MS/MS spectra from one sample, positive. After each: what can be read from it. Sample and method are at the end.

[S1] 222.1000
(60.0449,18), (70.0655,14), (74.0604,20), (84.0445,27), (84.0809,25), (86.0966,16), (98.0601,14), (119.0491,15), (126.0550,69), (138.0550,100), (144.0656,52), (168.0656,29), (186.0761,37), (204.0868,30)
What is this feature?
Fragments with one fitting formula: 86.0966 C5H12N+, 84.0809 C5H10N+, 84.0445 C4H6NO+, 74.0604 C3H8NO+, 70.0655 C4H8N+, 60.0449 C2H6NO+. Possible markers: 86.0966 (leucine or isoleucine immonium), 84.0809 (lysine or pipecolate immonium), 84.0445 (glutamate or glutamine fragment). Formula: undetermined. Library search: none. Retention time: 21 s.

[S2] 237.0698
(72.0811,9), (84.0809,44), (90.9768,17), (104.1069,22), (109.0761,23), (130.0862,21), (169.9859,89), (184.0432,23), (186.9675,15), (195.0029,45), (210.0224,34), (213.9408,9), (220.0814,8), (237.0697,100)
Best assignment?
Fragments with one fitting formula: 109.0761 C6H9N2+, 84.0809 C5H10N+, 72.0811 C4H10N+. Possible markers: 84.0809 (lysine or pipecolate immonium). Formula: undetermined. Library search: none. Retention time: 15 s.

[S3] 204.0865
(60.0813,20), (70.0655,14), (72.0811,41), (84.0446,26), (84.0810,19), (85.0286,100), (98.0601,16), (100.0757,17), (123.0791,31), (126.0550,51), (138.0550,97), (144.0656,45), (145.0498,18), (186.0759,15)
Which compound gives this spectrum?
[M+H-H2O]+ of C8H15NO6; best candidate, uncertain: N-acetylglucosamine, CC(=O)NC1C(O)OC(CO)C(O)C1O. Class: Organooxygen compounds. Confidence 0.55. Retention time: 20 s.
Ranked candidates: N-acetylglucosamine, CC(=O)NC1C(O)OC(CO)C(O)C1O as [M+H-H2O]+ 55%; N-Acetyl-glucopyranosylamine, CC(=O)NC1OC(CO)C(O)C(O)C1O as [M+H-H2O]+ 9%; CC1=NC2C(O1)OC(CO)C(O)C2O as [M+H]+ 3%; other 33%
Fragment ions: 60.0813 C3H10N+; 70.0655 C4H8N+; 72.0811 C4H10N+; 84.0446 C4H6NO+; 84.0810 C5H10N+; 85.0286 C4H5O2+; 98.0601 C5H8NO+; 100.0757 C5H10NO+; 126.0550 C6H8NO2+ loss of C2H6O3; 138.0550 C7H8NO2+ loss of CH6O3; 144.0656 C6H10NO3+ loss of C2H4O2; 145.0498 C6H9O4+ loss of C2H5NO; 186.0759 C8H12NO4+ loss of H2O

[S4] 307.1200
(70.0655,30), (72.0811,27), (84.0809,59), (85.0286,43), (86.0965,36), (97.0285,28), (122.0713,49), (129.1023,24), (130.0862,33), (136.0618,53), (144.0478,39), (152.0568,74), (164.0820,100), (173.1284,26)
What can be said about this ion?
Fragments with one fitting formula: 86.0965 C5H12N+, 85.0286 C4H5O2+, 84.0809 C5H10N+, 72.0811 C4H10N+, 70.0655 C4H8N+. Possible markers: 86.0965 (leucine or isoleucine immonium), 84.0809 (lysine or pipecolate immonium), 70.0655 (proline immonium). Formula: undetermined. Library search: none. Retention time: 29 s.

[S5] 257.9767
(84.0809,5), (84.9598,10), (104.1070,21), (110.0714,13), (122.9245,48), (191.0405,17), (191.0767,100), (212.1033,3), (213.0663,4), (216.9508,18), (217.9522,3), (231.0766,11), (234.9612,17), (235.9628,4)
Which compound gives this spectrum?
Likely inorganic or metal-containing ion. A better scan would help confirm this. Confidence 0.78. Retention time: 15 s.

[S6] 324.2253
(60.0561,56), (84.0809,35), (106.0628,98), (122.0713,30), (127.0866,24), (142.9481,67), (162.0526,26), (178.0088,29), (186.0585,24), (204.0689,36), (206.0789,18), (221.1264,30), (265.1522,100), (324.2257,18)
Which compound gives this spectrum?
Precursor loses C3H9N to 265.1522. Fragments with one fitting formula: 84.0809 C5H10N+. Possible markers: 84.0809 (lysine or pipecolate immonium). Formula: undetermined. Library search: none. Retention time: 17 s.

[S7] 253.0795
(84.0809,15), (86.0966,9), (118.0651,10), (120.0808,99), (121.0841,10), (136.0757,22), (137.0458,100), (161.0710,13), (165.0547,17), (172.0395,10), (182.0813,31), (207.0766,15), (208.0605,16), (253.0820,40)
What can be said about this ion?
Tentative composition C11H13N2O5+. Confidence 0.58. Retention time: 28 s.
Ranked candidates for C11H12N2O5 [M+H]+: NC(=O)C(=O)NC(Cc1ccc(O)cc1)C(=O)O (in silico) 12%; other 88%
Fragment ions: 84.0809 C5H10N+; 118.0651 C8H8N+; 120.0808 C8H10N+; 136.0757 C8H10NO+; 161.0710 C9H9N2O+ loss of C2H4O4; 165.0547 C9H9O3+ loss of C2H4N2O2; 172.0395 C10H6NO2+ loss of CH7NO3; 182.0813 C9H12NO3+ loss of C2HNO2; 207.0766 C10H11N2O3+ loss of CH2O2; 208.0605 C10H10NO4+ loss of CH3NO; 253.0820 precursor

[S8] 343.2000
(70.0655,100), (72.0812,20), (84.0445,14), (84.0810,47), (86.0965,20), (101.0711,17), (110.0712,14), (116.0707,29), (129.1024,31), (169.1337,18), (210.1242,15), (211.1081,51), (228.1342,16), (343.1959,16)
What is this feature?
Likely formula C15H26N4O5 ([M+H]+, ion C15H27N4O5+). Confidence 0.81. Retention time: 27 s.
Fragment ions: 70.0655 C4H8N+; 72.0812 C4H10N+; 84.0445 C4H6NO+; 84.0810 C5H10N+; 86.0965 C5H12N+; 101.0711 C4H9N2O+; 110.0712 C5H8N3+; 116.0707 C5H10NO2+; 129.1024 C6H13N2O+; 169.1337 C9H17N2O+; 210.1242 C10H16N3O2+; 211.1081 C10H15N2O3+; 228.1342 C10H18N3O3+; 343.1959 precursor

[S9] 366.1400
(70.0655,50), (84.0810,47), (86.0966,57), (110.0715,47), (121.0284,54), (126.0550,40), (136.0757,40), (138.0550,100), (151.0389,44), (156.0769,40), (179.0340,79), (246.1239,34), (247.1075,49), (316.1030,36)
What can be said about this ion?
Tentative composition C14H24NO10+. Confidence 0.62. Retention time: 27 s.
Ranked candidates for C14H23NO10 [M+H]+: N-acetyl-9-O-acetyl-2-O-methyl-alpha-neuraminic acid, COC1(C(=O)O)CC(O)C(NC(C)=O)C(C(O)C(O)COC(C)=O)O1 28%; COC(CO)C(O)C1OC(O)(C(=O)O)CC(OC(C)=O)C1NC(C)=O 6%; COC(COC(C)=O)C(O)C1OC(O)(C(=O)O)CC(O)C1NC(C)=O 3%; other 63%
Fragment ions: 70.0655 C4H8N+; 84.0810 C5H10N+; 86.0966 C5H12N+; 121.0284 C7H5O2+; 126.0550 C6H8NO2+; 136.0757 C8H10NO+; 138.0550 C7H8NO2+; 151.0389 C8H7O3+; 179.0340 C9H7O4+; 316.1030 C13H18NO8+ loss of CH6O2

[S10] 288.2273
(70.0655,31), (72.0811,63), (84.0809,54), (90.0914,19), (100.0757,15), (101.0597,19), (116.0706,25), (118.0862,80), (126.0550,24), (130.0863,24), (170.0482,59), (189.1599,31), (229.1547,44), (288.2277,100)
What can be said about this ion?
Precursor loses C3H9N to 229.1547. Fragments with one fitting formula: 118.0862 C5H12NO2+, 116.0706 C5H10NO2+, 90.0914 C4H12NO+, 84.0809 C5H10N+, 72.0811 C4H10N+, 70.0655 C4H8N+. Possible markers: 84.0809 (lysine or pipecolate immonium), 70.0655 (proline immonium). Formula: undetermined. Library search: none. Retention time: 20 s.

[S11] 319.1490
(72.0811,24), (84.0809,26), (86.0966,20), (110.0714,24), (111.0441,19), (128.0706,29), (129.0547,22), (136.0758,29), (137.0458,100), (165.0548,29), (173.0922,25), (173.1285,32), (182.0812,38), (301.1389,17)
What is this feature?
Tentative composition C13H23N2O7+. A better scan would help confirm this. Confidence 0.76. Retention time: 23 s.
Fragment ions: 72.0811 C4H10N+; 84.0809 C5H10N+; 86.0966 C5H12N+; 111.0441 C6H7O2+; 128.0706 C6H10NO2+; 129.0547 C6H9O3+; 136.0758 C8H10NO+; 165.0548 C9H9O3+; 173.0922 C7H13N2O3+; 173.1285 C8H17N2O2+; 182.0812 C9H12NO3+; 301.1389 C13H21N2O6+ loss of H2O

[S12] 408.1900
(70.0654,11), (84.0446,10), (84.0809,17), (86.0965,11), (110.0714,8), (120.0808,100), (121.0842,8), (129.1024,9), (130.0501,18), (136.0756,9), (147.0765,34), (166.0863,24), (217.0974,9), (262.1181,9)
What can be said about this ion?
Likely Phe-Asn-Gln, NC(=O)CCC(NC(=O)C(CC(N)=O)NC(=O)C(N)Cc1ccccc1)C(=O)O or a close isomer (C18H25N5O6, [M+H]+). Class: Polypeptides. Confidence 0.75. Retention time: 31 s.
Ranked candidates for C18H25N5O6 [M+H]+: Phe-Asn-Gln, NC(=O)CCC(NC(=O)C(CC(N)=O)NC(=O)C(N)Cc1ccccc1)C(=O)O 75%; other 25%
Fragment ions: 70.0654 C4H8N+; 84.0446 C4H6NO+; 84.0809 C5H10N+; 86.0965 C5H12N+; 110.0714 C5H8N3+; 120.0808 C8H10N+; 129.1024 C6H13N2O+; 130.0501 C5H8NO3+; 136.0756 C8H10NO+; 147.0765 C5H11N2O3+; 166.0863 C9H12NO2+; 217.0974 C12H13N2O2+; 262.1181 C13H16N3O3+

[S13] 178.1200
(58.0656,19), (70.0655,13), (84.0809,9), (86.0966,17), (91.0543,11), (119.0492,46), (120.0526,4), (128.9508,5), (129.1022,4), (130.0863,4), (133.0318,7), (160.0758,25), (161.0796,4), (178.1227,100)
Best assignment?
Likely formula C11H15NO ([M+H]+, ion C11H16NO+). Confidence 0.88. Retention time: 28 s.
Fragment ions: 58.0656 C3H8N+; 70.0655 C4H8N+; 84.0809 C5H10N+ loss of C6H6O; 86.0966 C5H12N+ loss of C6H4O; 91.0543 C7H7+ loss of C4H9NO; 119.0492 C8H7O+ loss of C3H9N; 178.1227 precursor

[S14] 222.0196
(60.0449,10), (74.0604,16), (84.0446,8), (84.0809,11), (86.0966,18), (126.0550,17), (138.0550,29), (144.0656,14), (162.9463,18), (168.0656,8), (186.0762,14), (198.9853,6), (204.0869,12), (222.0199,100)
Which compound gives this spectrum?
Precursor loses C3H9N to 162.9463. Fragments with one fitting formula: 84.0446 C4H6NO+, 74.0604 C3H8NO+, 60.0449 C2H6NO+. Possible markers: 84.0446 (glutamate or glutamine fragment). Formula: undetermined. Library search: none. Retention time: 17 s.

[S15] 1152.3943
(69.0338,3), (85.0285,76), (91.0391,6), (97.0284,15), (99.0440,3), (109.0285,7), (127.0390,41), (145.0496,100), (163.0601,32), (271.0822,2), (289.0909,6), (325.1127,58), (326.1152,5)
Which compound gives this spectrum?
Fragments with one fitting formula: 91.0391 C3H7O3+, 85.0285 C4H5O2+. Formula: undetermined. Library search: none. Retention time: 28 s.

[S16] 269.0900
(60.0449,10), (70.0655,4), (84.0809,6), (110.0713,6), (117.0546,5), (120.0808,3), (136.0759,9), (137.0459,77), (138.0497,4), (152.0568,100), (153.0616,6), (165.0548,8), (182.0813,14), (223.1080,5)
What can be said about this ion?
The ion is C10H13N4O5+. Retention time: 26 s.

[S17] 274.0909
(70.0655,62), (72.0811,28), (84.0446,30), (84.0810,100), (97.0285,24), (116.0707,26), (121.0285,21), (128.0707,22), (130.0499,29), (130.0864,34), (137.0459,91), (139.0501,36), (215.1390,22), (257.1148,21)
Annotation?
Tentative composition C11H16NO7+. Confidence 0.53. Retention time: 21 s.
Fragment ions: 70.0655 C4H8N+; 72.0811 C4H10N+; 84.0446 C4H6NO+; 84.0810 C5H10N+; 97.0285 C5H5O2+; 116.0707 C5H10NO2+; 121.0285 C7H5O2+; 128.0707 C6H10NO2+; 130.0499 C5H8NO3+; 130.0864 C6H12NO2+

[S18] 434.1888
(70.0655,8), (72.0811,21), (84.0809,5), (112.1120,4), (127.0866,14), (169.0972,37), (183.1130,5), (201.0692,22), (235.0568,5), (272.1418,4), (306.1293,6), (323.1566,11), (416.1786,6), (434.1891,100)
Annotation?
Likely formula C17H31N5O4S2 ([M+H]+, ion C17H32N5O4S2+). Class: Carboxylic acids and derivatives. Confidence 0.87. Retention time: 30 s.
Fragment ions: 70.0655 C4H8N+; 72.0811 C4H10N+; 84.0809 C5H10N+; 112.1120 C7H14N+; 127.0866 C6H11N2O+; 169.0972 C8H13N2O2+; 183.1130 C9H15N2O2+; 272.1418 C12H22N3O2S+; 323.1566 C12H27N4O2S2+; 416.1786 C17H30N5O3S2+ loss of H2O; 434.1891 precursor

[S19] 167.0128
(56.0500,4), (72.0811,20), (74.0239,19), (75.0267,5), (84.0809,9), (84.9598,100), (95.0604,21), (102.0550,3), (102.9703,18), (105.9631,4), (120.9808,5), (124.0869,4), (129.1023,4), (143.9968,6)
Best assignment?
Probably not a sample metabolite as such: calcium adduct ion, CaC5H7N2O2+. A better scan would help confirm this. Confidence 0.87. Retention time: 15 s.

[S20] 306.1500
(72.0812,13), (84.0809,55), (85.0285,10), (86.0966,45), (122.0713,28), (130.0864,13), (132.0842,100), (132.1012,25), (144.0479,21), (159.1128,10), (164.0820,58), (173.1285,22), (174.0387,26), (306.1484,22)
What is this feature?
Fragments with one fitting formula: 86.0966 C5H12N+, 85.0285 C4H5O2+, 84.0809 C5H10N+, 72.0812 C4H10N+. Possible markers: 86.0966 (leucine or isoleucine immonium), 84.0809 (lysine or pipecolate immonium). Formula: undetermined. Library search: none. Retention time: 24 s.

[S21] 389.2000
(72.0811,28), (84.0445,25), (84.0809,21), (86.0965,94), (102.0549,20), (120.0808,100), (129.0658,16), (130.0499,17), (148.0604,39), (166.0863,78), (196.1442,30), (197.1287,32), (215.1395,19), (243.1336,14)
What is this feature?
Tentatively Leu-Glu-Gln, CC(C)CC(N)C(=O)NC(CCC(=O)O)C(=O)NC(CCC(N)=O)C(=O)O or a related isomer (C16H28N4O7, [M+H]+). Class: Polypeptides. Confidence 0.51. Retention time: 30 s.
Fragment ions: 72.0811 C4H10N+; 84.0445 C4H6NO+; 84.0809 C5H10N+; 86.0965 C5H12N+; 102.0549 C4H8NO2+; 120.0808 C8H10N+; 129.0658 C5H9N2O2+; 130.0499 C5H8NO3+; 148.0604 C5H10NO4+; 166.0863 C9H12NO2+; 196.1442 C10H18N3O+; 197.1287 C10H17N2O2+; 215.1395 C10H19N2O3+; 243.1336 C11H19N2O4+

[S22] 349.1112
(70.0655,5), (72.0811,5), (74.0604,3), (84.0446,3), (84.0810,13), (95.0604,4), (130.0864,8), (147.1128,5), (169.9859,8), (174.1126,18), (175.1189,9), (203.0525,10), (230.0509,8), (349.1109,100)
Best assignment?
Precursor loses C6H10O4 to 203.0525. Fragments with one fitting formula: 95.0604 C5H7N2+, 84.0810 C5H10N+, 84.0446 C4H6NO+, 74.0604 C3H8NO+, 72.0811 C4H10N+, 70.0655 C4H8N+. Possible markers: 84.0810 (lysine or pipecolate immonium), 84.0446 (glutamate or glutamine fragment), 70.0655 (proline immonium). Formula: undetermined. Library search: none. Retention time: 18 s.

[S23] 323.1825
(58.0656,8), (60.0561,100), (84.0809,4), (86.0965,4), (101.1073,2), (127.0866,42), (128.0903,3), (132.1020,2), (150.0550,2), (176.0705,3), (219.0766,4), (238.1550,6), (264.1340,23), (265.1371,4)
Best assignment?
Tentative composition C14H23N6O3+. Confidence 0.58. Retention time: 25 s.
Fragment ions: 58.0656 C3H8N+; 84.0809 C5H10N+; 127.0866 C6H11N2O+; 219.0766 C11H11N2O3+; 238.1550 C12H20N3O2+ loss of C2H3N3O; 264.1340 C13H18N3O3+ loss of CH5N3

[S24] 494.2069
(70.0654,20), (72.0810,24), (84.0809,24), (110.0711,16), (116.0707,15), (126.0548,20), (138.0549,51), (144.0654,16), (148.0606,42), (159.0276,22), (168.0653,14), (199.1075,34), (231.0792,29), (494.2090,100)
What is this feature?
Fragments with one fitting formula: 144.0654 C6H10NO3+, 116.0707 C5H10NO2+, 84.0809 C5H10N+, 72.0810 C4H10N+, 70.0654 C4H8N+. Possible markers: 84.0809 (lysine or pipecolate immonium), 70.0654 (proline immonium). Formula: undetermined. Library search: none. Retention time: 27 s.

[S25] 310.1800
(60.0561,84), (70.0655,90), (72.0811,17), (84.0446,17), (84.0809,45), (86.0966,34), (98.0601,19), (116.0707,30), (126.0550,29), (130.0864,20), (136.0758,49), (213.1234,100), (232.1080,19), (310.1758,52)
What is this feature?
Fragments with one fitting formula: 116.0707 C5H10NO2+, 86.0966 C5H12N+, 84.0809 C5H10N+, 84.0446 C4H6NO+, 72.0811 C4H10N+, 70.0655 C4H8N+. Possible markers: 86.0966 (leucine or isoleucine immonium), 84.0809 (lysine or pipecolate immonium), 84.0446 (glutamate or glutamine fragment). Formula: undetermined. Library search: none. Retention time: 26 s.

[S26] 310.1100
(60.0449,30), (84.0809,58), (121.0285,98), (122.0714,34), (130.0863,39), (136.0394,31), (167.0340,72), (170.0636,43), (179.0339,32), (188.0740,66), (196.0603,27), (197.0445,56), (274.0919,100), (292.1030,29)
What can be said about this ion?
Fragments with one fitting formula: 84.0809 C5H10N+, 60.0449 C2H6NO+. Possible markers: 84.0809 (lysine or pipecolate immonium). Formula: undetermined. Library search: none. Retention time: 20 s.

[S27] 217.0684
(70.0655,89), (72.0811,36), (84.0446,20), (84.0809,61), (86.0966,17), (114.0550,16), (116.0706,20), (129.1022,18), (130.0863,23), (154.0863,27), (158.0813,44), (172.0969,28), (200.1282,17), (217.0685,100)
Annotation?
Fragments with one fitting formula: 114.0550 C5H8NO2+, 84.0446 C4H6NO+, 70.0655 C4H8N+. Possible markers: 84.0446 (glutamate or glutamine fragment), 70.0655 (proline immonium). Formula: undetermined. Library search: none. Retention time: 19 s.

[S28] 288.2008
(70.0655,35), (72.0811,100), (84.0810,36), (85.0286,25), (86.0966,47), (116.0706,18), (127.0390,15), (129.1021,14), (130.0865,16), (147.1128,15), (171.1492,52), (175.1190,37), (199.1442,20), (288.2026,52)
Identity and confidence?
Likely formula C12H25N5O3 ([M+H]+, ion C12H26N5O3+). Confidence 0.73. Retention time: 29 s.
Fragment ions: 70.0655 C4H8N+; 72.0811 C4H10N+; 84.0810 C5H10N+; 85.0286 C4H5O2+; 86.0966 C5H12N+; 116.0706 C5H10NO2+; 127.0390 C6H7O3+; 129.1021 C6H13N2O+; 130.0865 C6H12NO2+; 147.1128 C6H15N2O2+; 171.1492 C9H19N2O+; 175.1190 C6H15N4O2+; 199.1442 C10H19N2O2+ loss of C2H7N3O; 288.2026 precursor

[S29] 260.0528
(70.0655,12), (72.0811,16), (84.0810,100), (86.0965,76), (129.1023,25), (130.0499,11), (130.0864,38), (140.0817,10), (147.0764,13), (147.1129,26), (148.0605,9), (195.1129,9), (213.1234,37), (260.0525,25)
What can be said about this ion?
Tentative composition C8H15KNO6+. This ion alone may not settle the call. Confidence 0.64. Retention time: 18 s.
Fragment ions: 70.0655 C4H8N+; 72.0811 C4H10N+; 84.0810 C5H10N+; 86.0965 C5H12N+; 130.0499 C5H8NO3+; 130.0864 C6H12NO2+; 148.0605 C5H10NO4+; 260.0525 precursor

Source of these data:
Organism: Mus musculus
Mass spectrometer: Q Exactive
Preparation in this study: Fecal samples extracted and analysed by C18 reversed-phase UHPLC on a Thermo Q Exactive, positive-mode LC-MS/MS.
Strain: C57BL/6N
Time: day 4 of sleep disruption
Method: C18 RP UHPLC, Q Exactive, positive mode
Treatment: control (no sleep disruption)
Latitude and longitude as deposited: 42.06 N, 87.67 W
Medium: regular chow diet
Material: feces
Project: ONR MouseStudy
